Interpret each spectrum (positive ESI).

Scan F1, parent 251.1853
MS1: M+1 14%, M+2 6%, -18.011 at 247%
51.012[5]
57.034[14] C3H5O+
59.050[100] C3H7O+
94.930[9]
100.118[6]
117.092[10] C6H13O2+
176.876[13]
209.996[6]
What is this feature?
[M+H]+ of C12H26O5; best candidate, uncertain: Tetrapropylene glycol, CC(O)COC(C)COC(C)COC(C)CO. Likely class: Organooxygen compounds. Estimated probability 0.53. RT 17.7 min. Energy setting: 35.
Chance of each structure for C12H26O5 [M+H]+: Tetrapropylene glycol, CC(O)COC(C)COC(C)COC(C)CO (53%); CC(O)COC(C)COCC(C)OCC(C)O (6%); 1-[2-[2-(2-hydroxypropoxy)propoxy]propoxy]propan-2-ol, CC(O)COCC(C)OCC(C)OCC(C)O (5%); CC(O)COCC(C)OC(C)COCC(C)O (5%); 3-[3-[3-(3-hydroxypropoxy)propoxy]propoxy]propan-1-ol, OCCCOCCCOCCCOCCCO (5%); none of these (26%)

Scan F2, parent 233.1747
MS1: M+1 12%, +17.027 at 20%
57.034[100] C3H5O+
59.049[33] C3H7O+
63.980[9]
72.902[7]
130.160[9]
161.047[8]
What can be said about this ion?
Ion formula probably C12H25O4+. Estimated probability 0.86. RT 17.6 min. Energy setting: 35.
Chance of each structure: CC=COC(C)COCC(C)OCC(C)O as [M+H]+ (in silico) (5%); Tetrapropylene glycol, CC(O)COC(C)COC(C)COC(C)CO as [M+H-H2O]+ (5%); CC=COCC(C)OCC(C)OCC(C)O as [M+H]+ (4%); none of these (86%)

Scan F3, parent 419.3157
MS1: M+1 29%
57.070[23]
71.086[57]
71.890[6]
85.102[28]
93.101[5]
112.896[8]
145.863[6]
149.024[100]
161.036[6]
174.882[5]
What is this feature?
Formula candidates: C26H43O4+ 0.81. Top candidate: [M+H]+ of C26H42O4. Under C26H43O4+: main product ions: 149.024 C8H5O3+, 85.102 C6H13+, 71.086 C5H11+, 57.070 C4H9+. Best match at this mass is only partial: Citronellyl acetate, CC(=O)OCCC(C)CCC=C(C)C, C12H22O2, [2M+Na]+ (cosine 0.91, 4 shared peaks). RT 17.6 min. Energy setting: 35.

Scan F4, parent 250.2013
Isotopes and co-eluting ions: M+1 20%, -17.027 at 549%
57.034[100] C3H5O+
59.050[43] C3H7O+
117.091[9] C6H13O2+
135.027[8]
173.221[7]
176.876[18]
198.935[7]
239.078[7]
What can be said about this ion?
Ion formula probably C12H28NO4+. Estimated probability 0.67. RT 17.6 min. Energy setting: 35.
Chance of each structure for C12H24O4 [M+NH4]+: C=CCOCC(C)OCC(C)OCC(C)O (31%); 2-[2-(2-prop-2-enoxypropoxy)propoxy]propan-1-ol, C=CCOC(C)COC(C)COC(C)CO (5%); none of these (64%)

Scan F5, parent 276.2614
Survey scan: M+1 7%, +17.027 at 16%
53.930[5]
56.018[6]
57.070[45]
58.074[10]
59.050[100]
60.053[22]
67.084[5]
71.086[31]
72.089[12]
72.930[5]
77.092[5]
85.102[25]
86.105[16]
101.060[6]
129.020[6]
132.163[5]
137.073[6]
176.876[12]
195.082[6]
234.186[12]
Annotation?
C16H35O3+; most likely C16H34O3 as [M+H]+. No structure assigned. The selected precursor is its M+1 isotope peak. Estimated probability 0.90. RT 17.6 min. Energy setting: 35.

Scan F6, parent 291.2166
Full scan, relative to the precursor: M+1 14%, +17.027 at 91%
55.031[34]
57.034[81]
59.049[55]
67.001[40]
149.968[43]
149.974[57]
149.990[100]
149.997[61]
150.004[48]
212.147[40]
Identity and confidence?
Ion formula probably C15H31O5+. This scan alone may not settle the call. Much of the strong signal is not assigned to this ion. RT 17.6 min. Energy setting: 35.

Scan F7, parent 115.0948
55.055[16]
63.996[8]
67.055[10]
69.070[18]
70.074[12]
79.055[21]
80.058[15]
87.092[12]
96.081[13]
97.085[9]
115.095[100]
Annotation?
[M+H]+ of C6H11NO; best candidate, uncertain: Caprolactam, OC1=NCCCCC1. The selected precursor is its M+1 isotope peak. Estimated probability 0.68. The spectrum may be mixed. RT 17.6 min. Energy setting: 35.

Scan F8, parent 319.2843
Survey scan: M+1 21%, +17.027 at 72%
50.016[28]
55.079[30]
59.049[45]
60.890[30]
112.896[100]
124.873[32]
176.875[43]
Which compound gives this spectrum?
Ion formula probably C18H39O4+. Another ion of the same compound would help confirm this. Much of the strong signal is not assigned to this ion. RT 17.6 min. Energy setting: 35.

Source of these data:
Organism: Vibrio cholerae
Acquired on: Thermo Fusion Orbitrap
Method: hilic pos
Material: bacterial cells
Strain: N16961 background
Sample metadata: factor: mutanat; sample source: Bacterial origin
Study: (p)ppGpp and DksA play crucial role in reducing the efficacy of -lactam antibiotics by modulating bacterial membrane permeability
